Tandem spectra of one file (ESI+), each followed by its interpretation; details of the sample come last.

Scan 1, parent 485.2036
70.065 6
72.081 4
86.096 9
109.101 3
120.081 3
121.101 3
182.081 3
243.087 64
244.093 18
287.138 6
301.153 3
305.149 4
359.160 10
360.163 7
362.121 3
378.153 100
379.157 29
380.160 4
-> Low-mass fragments fit 86.096 C5H12N+, 70.065 C4H8N+. Elutes at 3.2 min.

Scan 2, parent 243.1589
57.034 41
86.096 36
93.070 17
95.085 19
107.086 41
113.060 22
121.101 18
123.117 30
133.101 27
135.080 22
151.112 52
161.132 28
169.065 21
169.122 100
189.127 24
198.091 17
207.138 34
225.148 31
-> Mass differences fit H2O to 225.148, 2 H2O to 207.138, 3 H2O to 189.127. Low-mass fragments fit 123.117 C9H15+, 121.101 C9H13+, 107.086 C8H11+, 95.085 C7H11+, 93.070 C7H9+, 86.096 C5H12N+, 57.034 C3H5O+. Possible markers: 86.096 (leucine or isoleucine immonium). Elutes at 3.2 min.

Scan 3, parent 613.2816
126.022 42 C2H8NO3S+
159.117 7 C12H15+
199.148 9 C15H19+
208.064 15 C7H14NO4S+
209.132 17
213.164 8 C16H21+
227.143 17 C16H19O+
227.178 7 C17H23+
319.241 25
320.245 7
337.252 50
338.255 14
462.267 100 C22H40NO9+
463.271 33
480.278 34 C22H42NO10+
481.281 11
498.289 18 C23H48NO6S2+
516.300 7 C26H46NO7S+ (loss of H3NO3S)
-> [M+NH4]+ of C26H45NO10S2; a weak lead is 3-Sulfocholyltaurine, CC(CCC(=O)NCCS(=O)(=O)O)C1CCC2C3C(O)CC4CC(OS(=O)(=O)O)CCC4(C)C3CC(O)C12C or something close to it. Likely class: Steroids and steroid derivatives. Elutes at 3.3 min.
Possible structures for C26H45NO10S2 [M+NH4]+ (probability): 0.28 3-Sulfocholyltaurine, CC(CCC(=O)NCCS(=O)(=O)O)C1CCC2C3C(O)CC4CC(OS(=O)(=O)O)CCC4(C)C3CC(O)C12C; 0.14 CC(CCC(=O)NCCS(=O)(=O)O)C1CCC2C3C(OS(=O)(=O)O)CC4CC(O)CCC4(C)C3CC(O)C12C; 0.03 CC(CCC(=O)NCCS(=O)(=O)O)C1CCC2C3C(O)CC4CC(O)CCC4(C)C3CC(OS(=O)(=O)O)C12C (in silico); 0.55 not listed

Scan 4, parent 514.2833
95.085 11 C7H11+
126.022 100 C2H8NO3S+
145.101 11 C11H13+
159.117 14 C12H15+
199.148 14 C15H19+
208.064 16 C7H14NO4S+
209.133 12 C16H17+
211.148 11 C16H19+
213.164 12 C16H21+
227.143 14 C16H19O+
307.241 11 C23H31+
317.226 12 C24H29+
335.236 35 C24H31O+
337.251 13 C24H33O+
353.247 36 C24H33O2+
462.267 16
478.262 25 C26H40NO5S+ (loss of 2 H2O)
496.273 11 C26H42NO6S+ (loss of H2O)
-> [M+H]+ of C26H43NO7S; best candidate, uncertain: 7-oxo-taurodeoxycholate, CC(CCC(=O)NCCS(=O)(=O)O)C1CCC2C3C(=O)CC4CC(O)CCC4(C)C3CC(O)C12C. Elutes at 3.3 min.
Possible structures for C26H43NO7S [M+H]+ (probability): 0.51 7-oxo-taurodeoxycholate, CC(CCC(=O)NCCS(=O)(=O)O)C1CCC2C3C(=O)CC4CC(O)CCC4(C)C3CC(O)C12C; 0.49 not listed

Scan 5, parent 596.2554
107.085 9 C8H11+
126.022 85 C2H8NO3S+
159.117 16 C12H15+
185.132 9 C14H17+
199.148 17 C15H19+
208.064 25 C7H14NO4S+
209.132 32 C16H17+
211.148 9 C16H19+
213.164 15 C16H21+
227.143 30 C16H19O+
227.178 13 C17H23+
319.241 38 C24H31+
320.245 10
337.252 73 C24H33O+
338.255 22
462.267 100 C22H40NO9+
463.270 33
480.278 12 C22H42NO10+
-> [M+H]+ of C26H45NO10S2; a weak lead is 3-Sulfocholyltaurine, CC(CCC(=O)NCCS(=O)(=O)O)C1CCC2C3C(O)CC4CC(OS(=O)(=O)O)CCC4(C)C3CC(O)C12C or something close to it. Likely class: Steroids and steroid derivatives. Elutes at 3.3 min.
Possible structures for C26H45NO10S2 [M+H]+ (probability): 0.40 3-Sulfocholyltaurine, CC(CCC(=O)NCCS(=O)(=O)O)C1CCC2C3C(O)CC4CC(OS(=O)(=O)O)CCC4(C)C3CC(O)C12C; 0.13 CC(CCC(=O)NCCS(=O)(=O)O)C1CCC2C3C(OS(=O)(=O)O)CC4CC(O)CCC4(C)C3CC(O)C12C; 0.06 CC(CCC(=O)NCCS(=O)(=O)O)C1CCC2C3C(OS(=O)(=O)O)C(O)C4CC(O)CCC4(C)C3CCC12C; 0.41 not listed

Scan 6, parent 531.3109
86.096 14 C5H12N+
126.022 100 C2H8NO3S+
133.101 10 C10H13+
208.064 17 C7H14NO4S+
229.159 13 C16H21O+
243.173 15 C17H23O+
253.194 18 C19H25+
255.210 22 C19H27+
335.236 34
337.251 10
353.247 38
354.250 12
460.252 14 C26H38NO4S+ (loss of H9NO3)
462.267 20
478.262 89 C26H40NO5S+ (loss of 2 H2O + NH3)
479.266 28
480.273 11
496.273 18 C26H42NO6S+ (loss of H2O + NH3)
-> Tentative composition C26H47N2O7S+. Likely class: Steroids and steroid derivatives. Elutes at 3.3 min.
Possible structures for C26H43NO7S [M+NH4]+ (probability): 0.14 CC(CCC(=O)NCCS(=O)(=O)O)C1CCC2C3C(=O)C(O)C4CC(O)CCC4(C)C3CCC12C (in silico); 0.86 not listed

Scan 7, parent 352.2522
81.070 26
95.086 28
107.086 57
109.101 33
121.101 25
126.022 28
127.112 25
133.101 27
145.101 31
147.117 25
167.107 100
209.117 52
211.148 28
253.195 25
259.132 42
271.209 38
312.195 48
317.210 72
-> Low-mass fragments fit 147.117 C11H15+, 145.101 C11H13+, 133.101 C10H13+, 121.101 C9H13+, 109.101 C8H13+, 107.086 C8H11+, 95.086 C7H11+, 81.070 C6H9+. Elutes at 3.3 min.

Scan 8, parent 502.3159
86.096 9 C5H12N+
107.049 15 C7H7O+
120.081 4
138.091 31 C8H12NO+
154.086 9 C8H12NO2+
209.105 4
260.128 14 C15H18NO3+
272.128 99 C16H18NO3+
273.131 13
333.180 4
345.144 20
346.147 5
348.131 12
366.170 25
367.174 5
484.306 33 C29H42NO5+ (loss of H2O)
485.310 14
502.317 100 precursor
-> Tentative composition C29H44NO6+. This scan alone may not settle the call. Elutes at 3.3 min.

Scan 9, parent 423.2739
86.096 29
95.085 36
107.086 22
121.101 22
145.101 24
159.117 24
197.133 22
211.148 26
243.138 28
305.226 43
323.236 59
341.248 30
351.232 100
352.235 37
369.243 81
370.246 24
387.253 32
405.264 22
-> Mass differences fit H2O to 405.264, 2 H2O to 387.253, 3 H2O to 369.243. Low-mass fragments fit 159.117 C12H15+, 145.101 C11H13+, 121.101 C9H13+, 107.086 C8H11+, 95.085 C7H11+, 86.096 C5H12N+. Possible markers: 86.096 (leucine or isoleucine immonium). Elutes at 3.3 min.

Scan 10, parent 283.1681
69.070 20 C5H9+
81.070 31 C6H9+
95.085 34 C7H11+
107.085 21 C8H11+
109.101 24 C8H13+
131.086 34 C10H11+
133.101 19 C10H13+
145.101 23 C11H13+
157.101 22 C12H13+
173.096 20 C12H13O+
181.101 20 C14H13+
183.117 63 C14H15+
195.117 21 C15H15+ (loss of C4H8O2)
197.132 23 C15H17+ (loss of C4H6O2)
237.164 48 C18H21+ (loss of CH2O2)
239.179 41 C18H23+ (loss of CO2)
267.178 28
283.169 100 precursor
-> Tentative composition C19H23O2+. Elutes at 3.3 min.

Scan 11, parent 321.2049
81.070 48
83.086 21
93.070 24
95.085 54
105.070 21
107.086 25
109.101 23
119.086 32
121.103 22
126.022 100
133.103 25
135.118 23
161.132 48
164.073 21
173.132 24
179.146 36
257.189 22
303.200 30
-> Mass differences fit CH2O2 + H2O to 257.189. Low-mass fragments fit 173.132 C13H17+, 161.132 C12H17+, 119.086 C9H11+, 109.101 C8H13+, 107.086 C8H11+, 105.070 C8H9+, 95.085 C7H11+, 93.070 C7H9+, 83.086 C6H11+, 81.070 C6H9+. Elutes at 3.3 min.

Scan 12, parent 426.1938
97.101 5 C7H13+
109.101 4 C8H13+
125.096 5 C8H13O+
126.022 12 C2H8NO3S+
149.096 8 C10H13O+
165.091 100 C10H13O2+
166.095 11
177.091 9 C11H13O2+
189.091 7 C12H13O2+
191.107 4 C12H15O2+
203.107 19 C13H15O2+
205.123 6 C13H17O2+
208.064 7 C7H14NO4S+
273.184 5 C18H25O2+
283.169 14 C19H23O2+
301.179 24 C19H25O3+
302.182 6
426.194 10 precursor
-> C21H32NO6S+; most likely C21H31NO6S as [M+H]+. No structure assigned. Elutes at 3.3 min.

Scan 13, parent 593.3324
285.159 6 C17H21N2O2+
343.165 43 C19H23N2O4+
344.172 100
345.175 23
468.249 9 C26H34N3O5+
469.255 7
593.332 17 precursor
-> C33H45N4O6+; most likely C33H44N4O6 as [M+H]+. No structure assigned. Likely class: Tetrapyrroles and derivatives. Elutes at 3.3 min.
Possible structures for C33H44N4O6 [M+H]+ (probability): 0.16 CCC1=C(C)C(Cc2[nH]c(C=C3N=C(CC4NC(=O)C(C)C4CC)C(C)=C3CCC(=O)O)c(CCC(=O)O)c2C)NC1=O (in silico); 0.84 not listed

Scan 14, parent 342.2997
67.055 1 C5H7+
72.081 1 C4H10N+
81.070 2 C6H9+
86.096 2 C5H12N+
95.085 3 C7H11+
107.086 1 C8H11+
109.101 2 C8H13+
121.101 1 C9H13+
126.022 3
137.060 1 C8H9O2+
159.117 1 C12H15+
177.127 2 C12H17O+
188.165 3 C10H22NO2+
189.168 2
200.201 3 C12H26NO+
217.158 2
219.174 1
342.300 100 precursor
-> Tentative composition C20H40NO3+. Elutes at 3.4 min.

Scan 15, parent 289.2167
93.070 44 C7H9+
95.085 35 C7H11+
105.070 38 C8H9+
111.117 32 C8H15+
119.086 28 C9H11+
145.101 29 C11H13+
147.117 67 C11H15+
149.133 26 C11H17+
159.117 27 C12H15+
166.086 100
189.128 98 C13H17O+
201.128 57 C14H17O+ (loss of C5H12O)
207.138 58 C13H19O2+ (loss of C6H10)
219.138 30 C14H19O2+ (loss of C5H10)
229.195 32 C17H25+ (loss of C2H4O2)
253.195 32 C19H25+ (loss of 2 H2O)
271.205 41 C19H27O+ (loss of H2O)
289.215 56 precursor
-> Tentative composition C19H29O2+. This scan alone may not settle the call. Elutes at 3.4 min.

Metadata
Organism or sample type: Mus musculus
Instrument: Q-Exactive
Preparation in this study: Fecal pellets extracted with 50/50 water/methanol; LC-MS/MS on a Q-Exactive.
Time: collection 10
Dose: 8 weeks
Extract: 50/50 water/methanol
Cage: 4
Genotype: LDLR knockout
Setting: On counter
Latitude and longitude as deposited: 32.84 N, 117.26 W
Treatment: room air control
Medium: high-fat diet
Material: feces
Project: Mouse Fecal Metabolites
Repository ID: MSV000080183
